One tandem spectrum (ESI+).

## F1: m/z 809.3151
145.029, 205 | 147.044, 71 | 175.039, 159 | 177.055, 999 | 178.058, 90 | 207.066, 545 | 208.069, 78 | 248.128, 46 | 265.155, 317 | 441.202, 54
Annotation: Ion formula probably C41H49N2O15+. This scan alone may not settle the call. Estimated probability 0.84. Observed at 201 s.
Annotated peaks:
- 441.202 C24H29N2O6+
- 265.155 C14H21N2O3+
- 248.128 C14H18NO3+
- 207.066 C11H11O4+
- 177.055 C10H9O3+
- 175.039 C10H7O3+
- 147.044 C9H7O2+
- 145.029 C9H5O2+

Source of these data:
Organism: Mus musculus
Instrument: Q Exactive
Preparation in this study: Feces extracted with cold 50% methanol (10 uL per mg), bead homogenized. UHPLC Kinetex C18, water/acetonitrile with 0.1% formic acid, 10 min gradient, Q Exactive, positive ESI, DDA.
Method: C18 positive mode DDA Q Exactive
Material: feces
Project: Maternal Infant Mouse Antibiotics
Repository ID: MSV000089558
